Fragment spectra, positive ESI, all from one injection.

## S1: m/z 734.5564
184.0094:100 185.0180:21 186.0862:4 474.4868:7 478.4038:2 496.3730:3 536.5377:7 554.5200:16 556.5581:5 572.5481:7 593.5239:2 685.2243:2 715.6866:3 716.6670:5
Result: Best ion formula, uncertain: C43H76NO8+. A better scan would help confirm this. tR 19.0 min.

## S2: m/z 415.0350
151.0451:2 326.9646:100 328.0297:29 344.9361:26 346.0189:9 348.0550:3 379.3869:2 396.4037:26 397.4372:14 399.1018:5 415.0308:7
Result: Likely inorganic or metal-containing ion. A better scan would help confirm this. tR 19.2 min.

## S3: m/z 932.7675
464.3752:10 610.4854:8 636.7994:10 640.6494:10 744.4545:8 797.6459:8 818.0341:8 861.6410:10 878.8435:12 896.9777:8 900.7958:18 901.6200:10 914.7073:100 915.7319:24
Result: Best ion formula, uncertain: C60H102NO6+. tR 18.9 min.

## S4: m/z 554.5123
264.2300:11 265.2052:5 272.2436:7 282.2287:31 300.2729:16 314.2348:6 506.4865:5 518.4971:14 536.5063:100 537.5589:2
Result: Best ion formula, uncertain: C34H68NO4+. tR 19.4 min.

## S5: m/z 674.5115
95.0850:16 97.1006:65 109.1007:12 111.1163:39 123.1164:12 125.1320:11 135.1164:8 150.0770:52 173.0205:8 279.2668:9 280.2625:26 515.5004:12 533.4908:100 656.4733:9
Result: C37H73NO7P+; most likely C37H72NO7P as [M+H]+. No structure assigned. Class: Glycerophospholipids. tR 18.9 min.
Peaks: 95.0850 C7H11+ | 97.1006 C7H13+ | 109.1007 C8H13+ | 111.1163 C8H15+ | 123.1164 C9H15+ | 125.1320 C9H17+ | 135.1164 C10H15+ | 173.0205 C3H10O6P+ | 279.2668 C19H35O+ | 280.2625 C18H34NO+ | 515.5004 C32H67O4+ | 533.4908 C35H65O3+

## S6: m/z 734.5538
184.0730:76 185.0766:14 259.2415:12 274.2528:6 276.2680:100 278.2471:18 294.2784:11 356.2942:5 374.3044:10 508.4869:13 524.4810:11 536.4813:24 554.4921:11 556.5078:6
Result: Mass differences fit C6H12O6 to 554.4921. tR 18.8 min.

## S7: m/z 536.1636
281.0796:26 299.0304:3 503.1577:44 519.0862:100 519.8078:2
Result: Likely siloxane background ion. A better scan would help confirm this. tR 19.0 min.

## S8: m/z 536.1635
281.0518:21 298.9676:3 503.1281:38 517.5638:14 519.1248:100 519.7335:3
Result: Likely siloxane background ion. A better scan would help confirm this. tR 19.3 min.

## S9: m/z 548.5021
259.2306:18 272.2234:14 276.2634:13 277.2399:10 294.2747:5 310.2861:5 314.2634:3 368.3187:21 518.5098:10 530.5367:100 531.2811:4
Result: Ion formula C35H66NO3+; adduct and structure open. A better scan would help confirm this. Much of the strong signal is not assigned to this ion. tR 18.6 min.

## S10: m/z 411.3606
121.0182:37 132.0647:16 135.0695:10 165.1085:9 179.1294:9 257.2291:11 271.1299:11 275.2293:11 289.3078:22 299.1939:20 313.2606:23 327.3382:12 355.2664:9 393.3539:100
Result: Best ion formula, uncertain: C29H47O+. Much of the strong signal is not assigned to this ion. tR 18.4 min.

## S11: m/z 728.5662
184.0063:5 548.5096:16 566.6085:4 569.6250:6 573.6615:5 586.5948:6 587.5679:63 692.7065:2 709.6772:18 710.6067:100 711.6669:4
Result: Best ion formula, uncertain: C41H78NO9+. A better scan would help confirm this. Much of the strong signal is not assigned to this ion. tR 18.5 min.

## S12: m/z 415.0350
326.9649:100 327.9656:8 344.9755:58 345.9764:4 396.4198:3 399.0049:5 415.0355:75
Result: Likely inorganic or metal-containing ion. tR 19.2 min.

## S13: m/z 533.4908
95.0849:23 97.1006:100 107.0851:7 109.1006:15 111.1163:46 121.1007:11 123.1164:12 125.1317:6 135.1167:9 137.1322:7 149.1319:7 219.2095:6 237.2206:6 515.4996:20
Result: Best ion formula, uncertain: C35H65O3+. tR 18.9 min.
Peaks: 95.0849 C7H11+ | 97.1006 C7H13+ | 107.0851 C8H11+ | 109.1006 C8H13+ | 111.1163 C8H15+ | 121.1007 C9H13+ | 123.1164 C9H15+ | 125.1317 C9H17+ | 135.1167 C10H15+ | 137.1322 C10H17+ | 149.1319 C11H17+ | 219.2095 C16H27+ | 237.2206 C16H29O+

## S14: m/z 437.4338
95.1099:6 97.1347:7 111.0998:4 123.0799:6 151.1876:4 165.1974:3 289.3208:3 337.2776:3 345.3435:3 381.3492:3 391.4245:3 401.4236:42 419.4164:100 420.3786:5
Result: Ion formula C29H57O2+; adduct and structure open. A better scan would help confirm this. tR 18.7 min.

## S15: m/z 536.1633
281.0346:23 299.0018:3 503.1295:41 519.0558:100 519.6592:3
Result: Likely siloxane background ion. A better scan would help confirm this. tR 19.2 min.

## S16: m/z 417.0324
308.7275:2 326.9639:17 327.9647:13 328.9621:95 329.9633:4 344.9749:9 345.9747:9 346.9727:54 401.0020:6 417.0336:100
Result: Likely inorganic or metal-containing ion. tR 19.1 min.

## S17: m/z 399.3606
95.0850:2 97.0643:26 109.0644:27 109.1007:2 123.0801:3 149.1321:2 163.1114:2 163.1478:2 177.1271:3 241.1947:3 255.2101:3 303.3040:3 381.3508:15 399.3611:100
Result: [M+H]+ of C28H46O; best candidate, uncertain: campest-4-en-3-one, CC(C)C(C)CCC(C)C1CCC2C3CCC4=CC(=O)CCC4(C)C3CCC12C. tR 19.4 min.
Peaks: 95.0850 C7H11+ | 97.0643 C6H9O+ | 109.0644 C7H9O+ | 109.1007 C8H13+ | 123.0801 C8H11O+ | 149.1321 C11H17+ | 163.1114 C11H15O+ | 163.1478 C12H19+ | 177.1271 C12H17O+ | 241.1947 C18H25+ | 255.2101 C19H27+ | 303.3040 C22H39+ | 381.3508 C28H45+ | 399.3611 precursor
Chance of each structure for C28H46O [M+H]+: 67% campest-4-en-3-one, CC(C)C(C)CCC(C)C1CCC2C3CCC4=CC(=O)CCC4(C)C3CCC12C | 3% CCC(C)CCCC(C)C1CCC2C3CCC4=CC(=O)CCC4(C)C3CCC12C | 30% none of these

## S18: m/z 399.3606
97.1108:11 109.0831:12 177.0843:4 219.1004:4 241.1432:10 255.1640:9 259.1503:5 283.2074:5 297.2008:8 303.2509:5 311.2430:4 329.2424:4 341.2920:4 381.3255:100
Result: Ion formula C28H47O+; adduct and structure open. A better scan would help confirm this. Much of the strong signal is not assigned to this ion. tR 19.4 min.

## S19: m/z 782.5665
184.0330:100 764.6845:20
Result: Best ion formula, uncertain: C44H81NO8P+. A better scan would help confirm this. tR 18.9 min.

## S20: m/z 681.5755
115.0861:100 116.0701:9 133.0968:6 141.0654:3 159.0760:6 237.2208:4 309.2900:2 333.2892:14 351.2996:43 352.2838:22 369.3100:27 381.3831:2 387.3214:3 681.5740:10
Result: [M+H]+ of C40H76N2O6; a weak lead is CCCCCCCCCCCCCC(CC(=O)NC(CCCN)C(=O)O)OC(=O)CC(O)CCCCCCCC1CC1CCCCCC or something close to it. Class: Carboxylic acids and derivatives. tR 19.3 min.
Peaks: 115.0861 C5H11N2O+ | 116.0701 C5H10NO2+ | 133.0968 C5H13N2O2+ | 159.0760 C6H11N2O3+ | 237.2208 C16H29O+ | 333.2892 C21H37N2O+ | 351.2996 C21H39N2O2+ | 352.2838 C21H38NO3+ | 369.3100 C21H41N2O3+ | 681.5740 precursor
Chance of each structure for C40H76N2O6 [M+H]+: 30% CCCCCCCCCCCCCC(CC(=O)NC(CCCN)C(=O)O)OC(=O)C(O)CCCCCCCCC1CC1CCCCCC | 30% CCCCCCCCCCCCCC(CC(=O)NC(CCCN)C(=O)O)OC(=O)CC(O)CCCCCCCC1CC1CCCCCC | 40% none of these

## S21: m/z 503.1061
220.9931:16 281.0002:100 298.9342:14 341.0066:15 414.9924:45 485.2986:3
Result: Likely siloxane background ion. A better scan would help confirm this. tR 19.2 min.

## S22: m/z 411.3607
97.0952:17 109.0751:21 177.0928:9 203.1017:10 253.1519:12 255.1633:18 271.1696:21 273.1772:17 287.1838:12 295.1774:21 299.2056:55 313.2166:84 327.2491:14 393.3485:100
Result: C29H47O+; most likely C29H46O as [M+H]+. No structure assigned. Much of the strong signal is not assigned to this ion. tR 18.8 min.

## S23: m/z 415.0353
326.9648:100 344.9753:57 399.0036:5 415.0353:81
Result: Likely inorganic or metal-containing ion. tR 19.1 min.

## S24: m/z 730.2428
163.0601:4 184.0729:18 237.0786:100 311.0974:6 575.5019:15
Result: Candidate ion formulas, none certain: C34H40N3O15+, score 0.13. tR 19.0 min.

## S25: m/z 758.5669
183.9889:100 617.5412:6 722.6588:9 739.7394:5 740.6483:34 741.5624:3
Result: Best ion formula, uncertain: C42H81NO8P+. tR 18.9 min.

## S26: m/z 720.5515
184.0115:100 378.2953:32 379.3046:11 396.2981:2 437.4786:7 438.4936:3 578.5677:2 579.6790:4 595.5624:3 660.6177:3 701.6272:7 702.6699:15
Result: Ion formula C39H79NO8P+; adduct and structure open. A better scan would help confirm this. tR 19.4 min.

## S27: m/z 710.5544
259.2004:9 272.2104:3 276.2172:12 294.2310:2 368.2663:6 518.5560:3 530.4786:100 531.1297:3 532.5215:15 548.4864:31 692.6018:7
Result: A weak lead: HexCer 35:2;O3, C41H77NO9, [M+H-H2O]+. A better scan would help confirm this. tR 18.7 min.
Peaks: 276.2172 C14H30NO4+ | 530.4786 C31H64NO5+ | 548.4864 C31H66NO6+

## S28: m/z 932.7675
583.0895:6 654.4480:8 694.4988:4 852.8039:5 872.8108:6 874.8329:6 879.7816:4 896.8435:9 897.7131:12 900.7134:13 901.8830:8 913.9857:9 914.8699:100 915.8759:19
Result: Best ion formula, uncertain: C60H102NO6+. tR 18.7 min.

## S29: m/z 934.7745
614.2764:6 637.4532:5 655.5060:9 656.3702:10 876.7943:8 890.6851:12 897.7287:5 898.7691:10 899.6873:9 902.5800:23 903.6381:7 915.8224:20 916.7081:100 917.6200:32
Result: Best ion formula, uncertain: C60H102NO6+. The selected precursor is its M+2 isotope peak. tR 18.8 min.

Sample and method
Source given for the study: soil microbial community
Mass spectrometer: LTQ Orbitrap Velos Pro
Run details: time: 0 min after wet-up; method: LC-MS/MS positive mode, reversed-phase lipidomics; material: arid grassland soil; treatment: dry soil, no rewetting
Dataset: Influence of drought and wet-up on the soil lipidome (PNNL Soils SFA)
